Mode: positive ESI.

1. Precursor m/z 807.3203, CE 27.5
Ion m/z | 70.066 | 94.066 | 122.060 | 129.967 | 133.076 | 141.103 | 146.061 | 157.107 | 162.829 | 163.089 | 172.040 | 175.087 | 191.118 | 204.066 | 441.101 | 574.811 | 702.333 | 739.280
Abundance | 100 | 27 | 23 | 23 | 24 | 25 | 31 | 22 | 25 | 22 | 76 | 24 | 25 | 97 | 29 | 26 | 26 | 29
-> Low-mass fragments fit 141.103 C7H13N2O+, 122.060 C7H8NO+, 94.066 C6H8N+, 70.066 C4H8N+.

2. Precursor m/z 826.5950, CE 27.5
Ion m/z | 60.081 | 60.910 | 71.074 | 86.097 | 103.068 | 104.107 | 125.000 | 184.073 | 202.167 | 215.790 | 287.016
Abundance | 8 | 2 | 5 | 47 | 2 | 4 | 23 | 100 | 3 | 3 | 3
label | C3H10N+ | - | - | C5H12N+ | - | C5H14NO+ | C2H6O4P+ | C5H15NO4P+ | - | - | -
-> Likely formula C46H84NO9P ([M+H]+, ion C46H85NO9P+). Likely class: Glycerophospholipids. (p = 0.87).

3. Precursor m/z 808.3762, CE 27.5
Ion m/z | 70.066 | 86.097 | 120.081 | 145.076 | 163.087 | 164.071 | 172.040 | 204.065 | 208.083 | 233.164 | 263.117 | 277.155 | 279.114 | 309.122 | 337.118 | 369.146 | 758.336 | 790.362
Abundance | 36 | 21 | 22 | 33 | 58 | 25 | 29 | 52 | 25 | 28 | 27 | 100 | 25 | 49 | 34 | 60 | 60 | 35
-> Low-mass fragments fit 145.076 C9H9N2+, 120.081 C8H10N+, 86.097 C5H12N+, 70.066 C4H8N+.

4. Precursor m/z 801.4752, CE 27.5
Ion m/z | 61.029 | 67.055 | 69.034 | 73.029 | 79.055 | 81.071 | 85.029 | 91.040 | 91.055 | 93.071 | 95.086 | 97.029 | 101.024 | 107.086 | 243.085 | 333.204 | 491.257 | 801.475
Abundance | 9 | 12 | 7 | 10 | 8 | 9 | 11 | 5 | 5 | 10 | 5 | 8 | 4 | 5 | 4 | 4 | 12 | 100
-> Low-mass fragments fit 107.086 C8H11+, 101.024 C4H5O3+, 97.029 C5H5O2+, 95.086 C7H11+, 93.071 C7H9+, 91.055 C7H7+, 91.040 C3H7O3+, 85.029 C4H5O2+, 81.071 C6H9+, 79.055 C6H7+, 61.029 C2H5O2+.

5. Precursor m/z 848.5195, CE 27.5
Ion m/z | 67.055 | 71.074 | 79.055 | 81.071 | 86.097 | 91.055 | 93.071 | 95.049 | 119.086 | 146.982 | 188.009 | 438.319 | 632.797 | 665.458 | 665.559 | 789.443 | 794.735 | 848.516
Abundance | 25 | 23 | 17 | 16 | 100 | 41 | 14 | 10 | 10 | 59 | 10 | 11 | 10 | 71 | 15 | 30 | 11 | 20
label | C5H7+ | - | C6H7+ | C6H9+ | C5H12N+ | C7H7+ | C7H9+ | C6H7O+ | C9H11+ | C2H5NaO4P+ | C4H8NNaO4P+ | C23H45NNaO5+ | - | - | - | - | - | precursor
-> Likely formula C48H76NO8P ([M+Na]+, ion C48H76NNaO8P+). Likely class: Glycerophospholipids. (p = 0.91).

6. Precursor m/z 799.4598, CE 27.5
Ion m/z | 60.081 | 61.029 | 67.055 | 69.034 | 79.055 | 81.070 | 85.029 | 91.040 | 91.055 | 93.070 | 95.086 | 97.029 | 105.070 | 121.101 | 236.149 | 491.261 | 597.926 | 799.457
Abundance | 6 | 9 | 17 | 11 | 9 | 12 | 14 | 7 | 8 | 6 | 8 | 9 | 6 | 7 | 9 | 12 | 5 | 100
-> Low-mass fragments fit 121.101 C9H13+, 105.070 C8H9+, 97.029 C5H5O2+, 95.086 C7H11+, 93.070 C7H9+, 91.055 C7H7+, 91.040 C3H7O3+, 85.029 C4H5O2+, 81.070 C6H9+, 79.055 C6H7+, 67.055 C5H7+, 60.081 C3H10N+.

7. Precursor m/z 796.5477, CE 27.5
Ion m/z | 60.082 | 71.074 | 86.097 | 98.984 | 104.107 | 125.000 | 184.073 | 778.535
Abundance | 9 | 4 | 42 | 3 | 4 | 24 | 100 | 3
label | C3H10N+ | - | C5H12N+ | - | - | C2H6O4P+ | C5H15NO4P+ | -
-> Likely formula C44H78NO9P ([M+H]+, ion C44H79NO9P+). Likely class: Glycerophospholipids. (p = 0.80).

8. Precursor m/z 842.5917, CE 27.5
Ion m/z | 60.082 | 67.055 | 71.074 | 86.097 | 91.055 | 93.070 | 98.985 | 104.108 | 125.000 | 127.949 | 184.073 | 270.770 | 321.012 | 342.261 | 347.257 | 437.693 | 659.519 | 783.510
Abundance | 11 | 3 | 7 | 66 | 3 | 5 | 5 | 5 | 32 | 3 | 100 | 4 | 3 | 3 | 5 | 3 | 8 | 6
label | C3H10N+ | - | - | C5H12N+ | - | C7H9+ | H4O4P+ | C5H14NO+ | C2H6O4P+ | - | C5H15NO4P+ | - | - | - | - | - | C41H72O4P+ | -
-> Tentatively the lipid PC 38:4;O2 (C46H84NO10P, [M+H]+). (p = 0.67).

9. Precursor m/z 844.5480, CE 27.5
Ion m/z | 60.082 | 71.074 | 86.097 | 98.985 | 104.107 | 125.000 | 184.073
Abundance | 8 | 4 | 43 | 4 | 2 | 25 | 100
label | C3H10N+ | - | C5H12N+ | - | - | - | -
-> Ion formula probably C46H80NNaO9P+. (p = 0.64).

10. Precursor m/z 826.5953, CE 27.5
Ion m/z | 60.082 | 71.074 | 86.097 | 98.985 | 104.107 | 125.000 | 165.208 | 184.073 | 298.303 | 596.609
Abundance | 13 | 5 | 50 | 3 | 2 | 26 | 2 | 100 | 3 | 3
label | C3H10N+ | - | C5H12N+ | - | - | C2H6O4P+ | - | C5H15NO4P+ | - | -
-> Likely formula C46H84NO9P ([M+H]+, ion C46H85NO9P+). Likely class: Glycerophospholipids. (p = 0.87).

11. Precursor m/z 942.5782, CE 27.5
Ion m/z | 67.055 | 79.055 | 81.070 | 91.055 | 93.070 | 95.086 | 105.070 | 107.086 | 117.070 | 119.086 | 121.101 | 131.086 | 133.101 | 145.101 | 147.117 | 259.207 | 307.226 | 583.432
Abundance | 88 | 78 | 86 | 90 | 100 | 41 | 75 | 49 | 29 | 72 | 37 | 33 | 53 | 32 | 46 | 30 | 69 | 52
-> Low-mass fragments fit 147.117 C11H15+, 145.101 C11H13+, 133.101 C10H13+, 131.086 C10H11+, 121.101 C9H13+, 119.086 C9H11+, 117.070 C9H9+, 107.086 C8H11+, 105.070 C8H9+, 95.086 C7H11+, 93.070 C7H9+, 91.055 C7H7+, 81.070 C6H9+, 79.055 C6H7+, 67.055 C5H7+.

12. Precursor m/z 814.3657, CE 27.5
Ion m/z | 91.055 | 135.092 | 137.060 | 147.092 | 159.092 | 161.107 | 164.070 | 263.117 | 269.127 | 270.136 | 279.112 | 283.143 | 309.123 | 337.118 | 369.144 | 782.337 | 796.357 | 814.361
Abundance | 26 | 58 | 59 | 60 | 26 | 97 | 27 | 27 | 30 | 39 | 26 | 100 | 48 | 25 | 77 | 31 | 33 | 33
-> Losses from the precursor: H2O to 796.357. Low-mass fragments fit 159.092 C10H11N2+, 147.092 C9H11N2+, 135.092 C8H11N2+, 91.055 C7H7+.

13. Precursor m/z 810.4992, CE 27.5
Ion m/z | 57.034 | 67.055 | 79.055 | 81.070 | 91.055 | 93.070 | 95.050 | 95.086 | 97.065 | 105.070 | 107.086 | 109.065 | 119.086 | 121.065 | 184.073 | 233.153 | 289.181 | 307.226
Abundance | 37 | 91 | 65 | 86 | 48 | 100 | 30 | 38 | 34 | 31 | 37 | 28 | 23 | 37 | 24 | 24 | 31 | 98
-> Low-mass fragments fit 121.065 C8H9O+, 119.086 C9H11+, 109.065 C7H9O+, 107.086 C8H11+, 105.070 C8H9+, 97.065 C6H9O+, 95.086 C7H11+, 95.050 C6H7O+, 93.070 C7H9+, 91.055 C7H7+, 81.070 C6H9+, 79.055 C6H7+.

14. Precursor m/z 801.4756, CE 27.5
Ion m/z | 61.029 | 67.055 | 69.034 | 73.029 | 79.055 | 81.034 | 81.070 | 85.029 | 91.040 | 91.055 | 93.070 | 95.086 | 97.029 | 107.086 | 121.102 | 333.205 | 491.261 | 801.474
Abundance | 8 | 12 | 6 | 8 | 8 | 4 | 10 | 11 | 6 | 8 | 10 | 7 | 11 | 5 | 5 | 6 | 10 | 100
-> Low-mass fragments fit 121.102 C9H13+, 107.086 C8H11+, 97.029 C5H5O2+, 95.086 C7H11+, 93.070 C7H9+, 91.055 C7H7+, 91.040 C3H7O3+, 85.029 C4H5O2+, 81.070 C6H9+, 81.034 C5H5O+, 79.055 C6H7+, 67.055 C5H7+.

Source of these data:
Study organism: Marchantia polymorpha
Acquired on: Q Exactive
Dataset: Reference metabolome of Marchantia polymorpha, several tissues, redundant spectra removed
